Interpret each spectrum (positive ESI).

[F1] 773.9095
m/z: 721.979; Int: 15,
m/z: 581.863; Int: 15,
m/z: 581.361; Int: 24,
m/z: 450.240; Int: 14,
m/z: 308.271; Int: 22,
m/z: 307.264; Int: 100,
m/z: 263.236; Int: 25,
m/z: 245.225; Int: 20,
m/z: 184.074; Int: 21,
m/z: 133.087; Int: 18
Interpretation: Not annotated. It comes off at 11.3 min.

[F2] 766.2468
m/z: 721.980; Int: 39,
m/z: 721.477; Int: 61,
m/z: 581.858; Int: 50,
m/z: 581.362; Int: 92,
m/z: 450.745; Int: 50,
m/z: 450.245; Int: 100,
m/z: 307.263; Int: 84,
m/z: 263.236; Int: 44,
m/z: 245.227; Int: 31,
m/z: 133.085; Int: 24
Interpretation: Unknown. It comes off at 11.3 min.

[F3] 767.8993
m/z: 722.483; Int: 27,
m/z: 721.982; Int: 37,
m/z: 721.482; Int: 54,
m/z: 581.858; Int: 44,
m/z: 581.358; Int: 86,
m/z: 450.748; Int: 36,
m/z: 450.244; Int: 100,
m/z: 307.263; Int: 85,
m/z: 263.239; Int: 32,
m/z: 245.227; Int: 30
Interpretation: No annotation. It comes off at 11.4 min.

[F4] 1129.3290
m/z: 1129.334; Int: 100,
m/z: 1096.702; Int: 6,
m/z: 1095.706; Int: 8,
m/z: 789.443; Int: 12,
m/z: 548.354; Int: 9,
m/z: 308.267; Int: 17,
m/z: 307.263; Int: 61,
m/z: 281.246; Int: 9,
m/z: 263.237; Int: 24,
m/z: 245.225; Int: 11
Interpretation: Unknown. It comes off at 11.4 min.

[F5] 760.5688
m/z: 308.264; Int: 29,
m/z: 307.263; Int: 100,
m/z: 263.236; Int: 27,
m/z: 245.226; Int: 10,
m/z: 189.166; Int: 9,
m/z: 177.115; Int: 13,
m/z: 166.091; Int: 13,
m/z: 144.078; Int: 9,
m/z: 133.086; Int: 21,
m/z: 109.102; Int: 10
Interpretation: By mass alone: 109.102 C8H13+. It comes off at 11.4 min.

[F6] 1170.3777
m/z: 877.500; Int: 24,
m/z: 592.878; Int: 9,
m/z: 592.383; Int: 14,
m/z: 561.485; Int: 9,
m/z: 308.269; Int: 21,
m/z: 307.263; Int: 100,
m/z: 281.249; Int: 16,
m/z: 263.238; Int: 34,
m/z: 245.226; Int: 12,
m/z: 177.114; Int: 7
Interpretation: Unassigned. It comes off at 11.4 min.

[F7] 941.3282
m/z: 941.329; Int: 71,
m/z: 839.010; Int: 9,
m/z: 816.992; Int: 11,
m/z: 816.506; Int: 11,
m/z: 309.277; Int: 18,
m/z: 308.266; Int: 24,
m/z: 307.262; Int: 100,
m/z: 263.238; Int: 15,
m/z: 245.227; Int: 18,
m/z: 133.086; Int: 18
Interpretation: No annotation. It comes off at 11.6 min.

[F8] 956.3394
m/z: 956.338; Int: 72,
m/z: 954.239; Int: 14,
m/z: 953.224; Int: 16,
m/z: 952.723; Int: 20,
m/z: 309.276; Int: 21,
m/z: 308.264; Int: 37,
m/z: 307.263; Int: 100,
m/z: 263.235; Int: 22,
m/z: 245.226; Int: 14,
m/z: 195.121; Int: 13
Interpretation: Not annotated. It comes off at 11.7 min.

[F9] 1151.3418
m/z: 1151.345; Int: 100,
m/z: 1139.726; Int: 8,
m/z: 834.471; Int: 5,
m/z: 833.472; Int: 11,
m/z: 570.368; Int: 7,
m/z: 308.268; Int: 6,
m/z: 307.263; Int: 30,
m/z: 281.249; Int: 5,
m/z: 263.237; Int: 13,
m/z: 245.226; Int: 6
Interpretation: Unassigned. It comes off at 11.8 min.

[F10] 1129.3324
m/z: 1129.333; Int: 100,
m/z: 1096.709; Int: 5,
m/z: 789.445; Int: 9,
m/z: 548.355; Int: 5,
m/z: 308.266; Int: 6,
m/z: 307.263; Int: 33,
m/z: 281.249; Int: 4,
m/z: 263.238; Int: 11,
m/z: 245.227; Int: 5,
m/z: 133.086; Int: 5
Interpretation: Unknown. It comes off at 12.0 min.

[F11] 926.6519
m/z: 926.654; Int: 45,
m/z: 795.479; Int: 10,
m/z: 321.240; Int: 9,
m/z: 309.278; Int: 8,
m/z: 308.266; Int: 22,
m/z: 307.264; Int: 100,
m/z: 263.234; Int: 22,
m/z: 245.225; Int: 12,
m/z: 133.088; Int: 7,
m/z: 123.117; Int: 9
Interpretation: By mass alone: 123.117 C9H15+. It comes off at 12.2 min.

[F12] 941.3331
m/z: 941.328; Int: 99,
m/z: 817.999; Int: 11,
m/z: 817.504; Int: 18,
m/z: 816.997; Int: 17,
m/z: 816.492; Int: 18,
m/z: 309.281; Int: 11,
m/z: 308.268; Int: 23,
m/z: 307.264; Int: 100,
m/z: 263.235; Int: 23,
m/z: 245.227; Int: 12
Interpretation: Not annotated. It comes off at 12.2 min.

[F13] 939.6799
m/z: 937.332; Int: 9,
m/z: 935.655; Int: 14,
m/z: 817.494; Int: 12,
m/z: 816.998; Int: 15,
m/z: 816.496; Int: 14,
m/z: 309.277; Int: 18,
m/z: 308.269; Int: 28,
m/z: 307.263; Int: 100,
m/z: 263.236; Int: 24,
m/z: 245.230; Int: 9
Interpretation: Unassigned. It comes off at 12.3 min.

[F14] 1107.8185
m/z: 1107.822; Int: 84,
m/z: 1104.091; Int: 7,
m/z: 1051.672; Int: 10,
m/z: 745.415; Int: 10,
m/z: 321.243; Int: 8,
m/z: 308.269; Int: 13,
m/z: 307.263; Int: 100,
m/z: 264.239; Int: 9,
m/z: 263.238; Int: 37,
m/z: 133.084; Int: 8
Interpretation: Unassigned. It comes off at 12.4 min.

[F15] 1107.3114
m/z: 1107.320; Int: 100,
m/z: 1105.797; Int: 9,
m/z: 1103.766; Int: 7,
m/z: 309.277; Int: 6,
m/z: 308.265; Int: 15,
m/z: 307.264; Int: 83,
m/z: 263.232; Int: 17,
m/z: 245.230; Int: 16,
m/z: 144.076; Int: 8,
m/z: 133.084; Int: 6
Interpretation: Not annotated. It comes off at 12.4 min.

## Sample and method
Instrument: maXis
Run details: method: C18 RP-UHPLC, positive mode, maXis Impact; run type: blank
Title: GFOP - Food - Plate15 grain
MassIVE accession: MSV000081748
